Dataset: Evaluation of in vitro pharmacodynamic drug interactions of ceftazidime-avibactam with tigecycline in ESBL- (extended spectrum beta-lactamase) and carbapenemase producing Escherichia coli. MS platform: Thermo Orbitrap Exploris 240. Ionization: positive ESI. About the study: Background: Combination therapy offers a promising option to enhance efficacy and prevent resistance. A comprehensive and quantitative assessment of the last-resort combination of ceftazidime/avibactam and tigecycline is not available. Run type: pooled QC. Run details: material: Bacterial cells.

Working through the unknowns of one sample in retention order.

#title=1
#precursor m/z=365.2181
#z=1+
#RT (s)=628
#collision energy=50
  [60.957,5]
  [84.081,100] <C5H10N+>
  [111.042,5]
  [120.081,16] <C8H10N+>
  [129.103,21] <C6H13N2O+>
  [132.994,6]
  [209.161,5] <C7H21N4O3+ (loss of C11H8O)>
  [350.170,6]
Annotation: Tentatively Lys-Phe-Ala, CC(NC(=O)C(Cc1ccccc1)NC(=O)C(N)CCCCN)C(=O)O or a related isomer (C18H28N4O4, [M+H]+). Estimated probability 0.52.
Structure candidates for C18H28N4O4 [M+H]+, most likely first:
- Lys-Phe-Ala, CC(NC(=O)C(Cc1ccccc1)NC(=O)C(N)CCCCN)C(=O)O, p=21%
- not listed, p=79%

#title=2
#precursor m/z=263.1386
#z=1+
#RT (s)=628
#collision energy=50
  [53.503,3]
  [70.065,100] <C4H8N+ (loss of C10H11NO3)>
  [78.580,3]
  [86.096,5] <C5H12N+ (loss of C9H7NO3)>
  [106.224,3]
  [228.401,19]
  [228.433,20]
  [238.274,3]
Annotation: Ion formula probably C14H19N2O3+. May be an in-source fragment. Estimated probability 0.68.

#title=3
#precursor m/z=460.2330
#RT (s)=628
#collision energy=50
  [56.049,11] <C3H6N+>
  [61.011,7] <C2H5S+>
  [70.065,100] <C4H8N+>
  [72.081,42] <C4H10N+>
  [74.060,9] <C3H8NO+>
  [82.108,6]
  [84.081,44] <C5H10N+>
  [86.096,71] <C5H12N+>
  [104.053,7] <C4H10NS+>
  [117.937,6]
  [127.087,11] <C6H11N2O+>
  [129.103,23] <C6H13N2O+>
  [130.087,10] <C6H12NO2+>
  [133.017,6]
  [147.113,15] <C6H15N2O2+>
  [158.093,8] <C6H12N3O2+>
  [185.165,20] <C10H21N2O+>
  [185.784,6]
  [248.160,24] <C10H22N3O4+>
  [255.145,14] <C11H19N4O3+>
  [343.692,6]
  [460.234,20] <precursor>
Annotation: Ion formula probably C18H34N7O5S+. Estimated probability 0.61. The spectrum may be mixed.
Structure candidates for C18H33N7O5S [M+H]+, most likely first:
- CSCCC(N)C(=O)NCC(=O)N1CCCC1C(=O)NC(CCCNC(=N)N)C(=O)O (in silico), p=15%
- not listed, p=85%

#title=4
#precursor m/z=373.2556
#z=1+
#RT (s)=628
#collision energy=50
  [55.054,7] <C4H7+>
  [60.056,11]
  [70.065,80] <C4H8N+>
  [72.081,100] <C4H10N+>
  [112.087,6] <C5H10N3+>
  [116.071,9] <C5H10NO2+>
  [127.087,8] <C6H11N2O+>
  [158.093,8] <C6H12N3O2+>
  [171.150,17] <C9H19N2O+>
  [175.119,25] <C6H15N4O2+ (loss of C10H18N2O2)>
  [203.103,7]
  [243.216,5]
  [257.162,7] <C11H21N4O3+ (loss of C5H12N2O)>
  [373.258,21] <precursor>
Annotation: Tentatively Val-Val-Arg, CC(C)C(N)C(=O)NC(C(=O)NC(CCCN=C(N)N)C(=O)O)C(C)C or a related isomer (C16H32N6O4, [M+H]+). Likely class: Polypeptides. Estimated probability 0.57.
Structure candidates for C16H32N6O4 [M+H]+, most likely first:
- Val-Val-Arg, CC(C)C(N)C(=O)NC(C(=O)NC(CCCN=C(N)N)C(=O)O)C(C)C, p=57%
- not listed, p=43%

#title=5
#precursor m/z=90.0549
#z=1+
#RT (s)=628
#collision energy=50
  [43.741,1]
  [44.049,100] <C2H6N+ (loss of CH2O2)>
  [57.029,2]
  [90.055,4] <precursor>
Annotation: C3H8NO2+; most likely C3H7NO2 as [M+H]+. No structure assigned. A better scan would help confirm this. Estimated probability 0.71.
Structure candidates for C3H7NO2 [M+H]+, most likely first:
- Alanine, CC(N)C(=O)O, p=31%
- Sarcosine, CNCC(=O)O, p=3%
- beta-Alanine, NCCC(=O)O, p=3%
- not listed, p=63%

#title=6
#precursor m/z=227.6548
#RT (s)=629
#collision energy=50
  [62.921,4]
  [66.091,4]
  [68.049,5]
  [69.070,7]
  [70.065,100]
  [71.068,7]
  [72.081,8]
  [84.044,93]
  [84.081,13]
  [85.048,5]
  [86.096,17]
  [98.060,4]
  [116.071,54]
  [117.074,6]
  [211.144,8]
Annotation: No confident formula. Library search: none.

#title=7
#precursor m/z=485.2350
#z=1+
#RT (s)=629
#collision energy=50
  [68.050,9] <C4H6N+>
  [70.065,100] <C4H8N+>
  [84.081,10] <C5H10N+>
  [86.060,35] <C4H8NO+>
  [143.082,13] <C6H11N2O2+>
  [148.808,10]
  [187.107,44] <C8H15N2O3+>
Annotation: Ion formula probably C20H33N6O8+. Estimated probability 0.86.

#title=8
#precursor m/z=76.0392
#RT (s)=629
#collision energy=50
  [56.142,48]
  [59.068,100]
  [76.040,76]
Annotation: Ion formula probably C2H6NO2+. A better scan would help confirm this.

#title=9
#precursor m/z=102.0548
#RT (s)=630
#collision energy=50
  [40.759,3]
  [46.138,3]
  [56.049,100] <C3H6N+ (loss of CH2O2)>
  [75.637,4]
  [84.044,6] <C4H6NO+ (loss of H2O)>
  [94.273,3]
  [102.055,18] <precursor>
Annotation: Composition C4H8NO2+; not identified further. May be an in-source fragment. Estimated probability 1.00.

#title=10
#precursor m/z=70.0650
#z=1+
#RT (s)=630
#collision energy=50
  [41.038,1] <C3H5+ (loss of CH3N)>
  [43.054,1] <C3H7+ (loss of HCN)>
  [68.049,1]
  [70.065,100] <precursor>
Annotation: Composition C4H8N+; not identified further. May be an in-source fragment. Estimated probability 0.99.

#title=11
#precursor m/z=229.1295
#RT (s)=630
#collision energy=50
  [70.065,100] <C4H8N+ (loss of C5H9N3O3)>
  [72.081,1]
  [84.081,2]
  [86.096,2]
  [114.066,5] <C4H8N3O+ from *N=C1N=C(O)C(C)N1>
  [116.071,3]
  [166.098,3]
  [229.130,1] <precursor>
Annotation: Likely CC1NC(=NCCCC(N)C(=O)O)N=C1O (C9H16N4O3, [M+H]+). Likely class: Carboxylic acids and derivatives. Estimated probability 0.87. The spectrum may be mixed.
Structure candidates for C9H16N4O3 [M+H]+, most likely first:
- CC1NC(=NCCCC(N)C(=O)O)N=C1O, p=87%
- not listed, p=13%

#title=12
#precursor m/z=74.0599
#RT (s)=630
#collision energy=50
  [46.065,4] <C2H8N+ (loss of CO)>
  [54.489,3]
  [56.049,97] <C3H6N+ (loss of H2O)>
  [57.033,53] <C3H5O+ (loss of NH3)>
  [74.060,100] <precursor>
Annotation: Composition C3H8NO+; not identified further. May be an in-source fragment. Estimated probability 1.00.

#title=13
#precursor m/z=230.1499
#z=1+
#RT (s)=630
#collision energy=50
  [56.049,3]
  [58.065,9] <C3H8N+ (loss of C7H12N2O3)>
  [70.065,100] <C4H8N+ (loss of C6H12N2O3)>
  [71.064,3]
  [71.068,24]
  [82.066,3]
  [84.081,39] <C5H10N+ (loss of C5H10N2O3)>
  [110.096,20] <C7H12N+ (loss of C3H8N2O3)>
  [116.070,2]
  [213.124,7] <C10H17N2O3+ (loss of NH3)>
Annotation: C10H20N3O3+; most likely C10H19N3O3 as [M+H]+. No structure assigned. Estimated probability 0.89. The spectrum may be mixed.

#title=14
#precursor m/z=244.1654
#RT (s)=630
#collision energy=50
  [55.054,8] <C4H7+ (loss of C7H15N3O3)>
  [58.065,15] <C3H8N+ (loss of C8H14N2O3)>
  [68.049,10] <C4H6N+ (loss of C7H16N2O3)>
  [70.065,100] <C4H8N+ (loss of C7H14N2O3)>
  [82.065,5] <C5H8N+ (loss of C6H14N2O3)>
  [84.045,5] <C4H6NO+ (loss of C7H16N2O2)>
  [84.081,78] <C5H10N+ (loss of C6H12N2O3)>
  [85.039,10] <C3H5N2O+ (loss of C8H17NO2)>
  [96.045,6] <C5H6NO+ (loss of C6H16N2O2)>
  [96.081,7] <C6H10N+ (loss of C5H12N2O3)>
  [97.039,8] <C4H5N2O+ (loss of C7H17NO2)>
  [110.097,13] <C7H12N+ (loss of C4H10N2O3)>
  [111.092,9] <C6H11N2+ (loss of C5H11NO3)>
  [112.076,8] <C6H10NO+ (loss of C5H12N2O2)>
  [112.112,6] <C7H14N+ (loss of C4H8N2O3)>
  [113.034,19] <C4H5N2O2+ (loss of C7H17NO)>
  [124.076,14] <C7H10NO+ (loss of C4H12N2O2)>
  [129.102,5] <C6H13N2O+ (loss of C5H9NO2)>
  [130.086,19] <C6H12NO2+ (loss of C5H10N2O)>
  [139.086,54] <C7H11N2O+ (loss of C4H11NO2)>
  [155.118,4] <C8H15N2O+ (loss of C3H7NO2)>
  [167.081,35] <C8H11N2O2+ (loss of C3H11NO)>
  [173.128,24] <C8H17N2O2+ (loss of C3H5NO)>
  [209.092,61]
  [227.103,32]
Annotation: Ion formula probably C11H22N3O3+. Likely class: Carboxylic acids and derivatives. May be an in-source fragment. Estimated probability 0.81. The spectrum may be mixed.

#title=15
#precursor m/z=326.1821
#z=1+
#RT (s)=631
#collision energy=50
  [69.070,5] <C5H9+>
  [75.055,7] <C2H7N2O+>
  [82.053,1]
  [83.060,6] <C4H7N2+>
  [86.096,36] <C5H12N+>
  [93.045,3]
  [95.060,7] <C5H7N2+>
  [110.071,100] <C5H8N3+>
  [143.118,17] <C7H15N2O+ (loss of C7H9N3O3)>
  [153.103,1]
  [156.077,64] <C6H10N3O2+ (loss of C8H14N2O2)>
  [247.157,1]
  [269.160,1]
  [290.160,1]
  [291.145,2]
Annotation: Tentatively CCC(C)C(NC(=O)CN)C(=O)NC(Cc1cnc[nH]1)C(=O)O or a related isomer (C14H23N5O4, [M+H]+). Likely class: Polypeptides. Estimated probability 0.52.
Structure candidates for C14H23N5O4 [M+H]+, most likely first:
- CCC(C)C(NC(=O)CN)C(=O)NC(Cc1cnc[nH]1)C(=O)O, p=38%
- CC(C)CC(NC(=O)CN)C(=O)NC(Cc1cnc[nH]1)C(=O)O, p=5%
- not listed, p=57%

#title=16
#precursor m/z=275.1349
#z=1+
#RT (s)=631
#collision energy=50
  [60.056,13]
  [70.065,100] <C4H8N+>
  [71.049,8] <C4H7O+>
  [72.081,11] <C4H10N+>
  [79.915,4]
  [84.081,41] <C5H10N+ (loss of C5H9N3O5)>
  [95.060,7] <C5H7N2+ (loss of C5H12N2O5)>
  [95.106,4]
  [100.039,8] <C4H6NO2+ (loss of C6H13N3O3)>
  [101.024,7] <C4H5O3+ (loss of C6H14N4O2)>
  [102.894,4]
  [112.087,9] <C5H10N3+ (loss of C5H9NO5)>
  [115.086,7] <C5H11N2O+ (loss of C5H8N2O4)>
  [116.071,12] <C5H10NO2+ (loss of C5H9N3O3)>
  [130.097,5] <C5H12N3O+ (loss of C5H7NO4)>
  [152.071,8] <C8H10NO2+ (loss of C2H9N3O3)>
  [158.093,7] <C6H12N3O2+ (loss of C4H7NO3)>
  [175.119,16] <C6H15N4O2+ (loss of C4H4O3)>
  [198.076,6] <C9H12NO4+ (loss of CH7N3O)>
  [212.103,4]
  [216.086,8] <C9H14NO5+ (loss of CH5N3)>
  [275.135,14] <precursor>
Annotation: Tentatively 5-carbamimidamido-2-(3-carboxypropanoylamino)pentanoic acid, NC(N)=NCCCC(NC(=O)CCC(=O)O)C(=O)O or a related isomer (C10H18N4O5, [M+H]+). Likely class: Carboxylic acids and derivatives. Estimated probability 0.61.

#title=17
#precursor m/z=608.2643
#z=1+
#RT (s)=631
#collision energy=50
  [70.065,28] <C4H8N+>
  [73.020,27]
  [146.892,23]
  [174.815,26]
  [185.022,28]
  [261.252,25]
  [266.303,24]
  [370.188,24]
  [379.158,33]
  [436.182,66] <C19H26N5O7+ (loss of C5H13N2NaO3)>
  [461.212,48]
  [507.219,82] <C22H31N6O8+ (loss of C2H8NNaO2)>
  [608.265,100] <precursor>
Annotation: C24H39N7NaO10+; most likely C24H39N7O10 as [M+Na]+. No structure assigned. A better scan would help confirm this. Estimated probability 0.72.

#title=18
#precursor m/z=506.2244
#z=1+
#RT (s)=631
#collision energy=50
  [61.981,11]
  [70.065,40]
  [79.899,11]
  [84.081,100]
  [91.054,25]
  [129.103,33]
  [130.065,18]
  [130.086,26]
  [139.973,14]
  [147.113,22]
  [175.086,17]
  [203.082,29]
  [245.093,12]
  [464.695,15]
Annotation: Fragments with one fitting formula: 147.113 C6H15N2O2+, 130.086 C6H12NO2+, 91.054 C7H7+, 84.081 C5H10N+, 70.065 C4H8N+. Commonly read as 91.054 (benzyl or tropylium), 84.081 (lysine or pipecolate immonium), 70.065 (proline immonium), though other structures fit. No confident formula. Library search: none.

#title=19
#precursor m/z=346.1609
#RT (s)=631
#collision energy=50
  [60.056,4]
  [70.065,100] <C4H8N+>
  [72.081,7] <C4H10N+>
  [74.060,9] <C3H8NO+>
  [84.081,5] <C5H10N+>
  [86.096,4] <C5H12N+>
  [116.071,6] <C5H10NO2+>
  [171.113,7] <C8H15N2O2+ (loss of C6H9NO5)>
  [175.119,7]
Annotation: Tentatively Pro-Thr-Glu, CC(O)C(NC(=O)C1CCCN1)C(=O)NC(CCC(=O)O)C(=O)O or a related isomer (C14H23N3O7, [M+H]+). Estimated probability 0.52.
Structure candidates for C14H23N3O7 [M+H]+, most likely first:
- Pro-Thr-Glu, CC(O)C(NC(=O)C1CCCN1)C(=O)NC(CCC(=O)O)C(=O)O, p=19%
- not listed, p=81%
